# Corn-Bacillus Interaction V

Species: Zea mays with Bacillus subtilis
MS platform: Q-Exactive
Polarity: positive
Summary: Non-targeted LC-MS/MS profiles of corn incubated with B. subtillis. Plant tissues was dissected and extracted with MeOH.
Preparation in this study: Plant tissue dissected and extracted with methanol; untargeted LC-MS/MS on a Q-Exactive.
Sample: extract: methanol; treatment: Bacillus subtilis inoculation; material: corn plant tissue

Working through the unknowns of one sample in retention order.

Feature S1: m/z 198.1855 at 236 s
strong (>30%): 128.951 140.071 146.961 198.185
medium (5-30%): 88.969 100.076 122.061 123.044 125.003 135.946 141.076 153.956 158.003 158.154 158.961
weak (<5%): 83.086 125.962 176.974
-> Ion formula probably C12H24NO+. The call may need more than this one scan. Some main peaks are unassigned, so the spectrum may be mixed.

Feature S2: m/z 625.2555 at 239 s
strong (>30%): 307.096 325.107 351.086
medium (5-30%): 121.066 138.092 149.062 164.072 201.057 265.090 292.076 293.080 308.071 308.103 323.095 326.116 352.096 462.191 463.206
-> [M+H]+ of C36H36N2O8; probably Grossamide or its isomer, COc1cc(C2Oc3c(OC)cc(C=CC(=O)NCCc4ccc(O)cc4)cc3C2C(=O)NCCc2ccc(O)cc2)ccc1O or a near isomer. Class: 2-arylbenzofuran flavonoids.
Possible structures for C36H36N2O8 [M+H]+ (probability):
  0.36 Grossamide or its isomer, COc1cc(C2Oc3c(OC)cc(C=CC(=O)NCCc4ccc(O)cc4)cc3C2C(=O)NCCc2ccc(O)cc2)ccc1O
  0.05 COc1cc(C=C(C(=O)NCCc2ccc(O)cc2)C(=Cc2ccc(O)c(OC)c2)C(=O)NCCc2ccc(O)cc2)ccc1O
  0.03 COc1cc(O)cc(C2Oc3c(OC)cc(C=CC(=O)NCCc4ccc(O)cc4)cc3C2C(=O)NCCc2ccc(O)cc2)c1
  0.56 other
Assigned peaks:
  462.191 C27H28NO6+ (C9H9NO2 lost)
  352.096 C23H14NO3+
  351.086 C20H15O6+
  326.116 C19H18O5+•
  325.107 C19H17O5+
  307.096 C19H15O4+
  293.080 C18H13O4+

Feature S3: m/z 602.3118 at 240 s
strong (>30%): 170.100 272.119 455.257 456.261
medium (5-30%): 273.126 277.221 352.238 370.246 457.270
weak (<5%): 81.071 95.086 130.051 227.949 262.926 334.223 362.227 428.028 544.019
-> Ion formula probably C28H48N3O9S+. This ion alone may not settle the call.
Assigned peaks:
  457.270 C26H37N2O5+ (C2H11NO4S lost)
  455.257 C23H39N2O5S+ (C5H9NO4 lost)
  334.223 C16H32NO6+
  277.221 C15H33O2S+
  272.119 C18H14N3+
  170.100 C9H16NS+
  95.086 C7H11+
  81.071 C6H9+
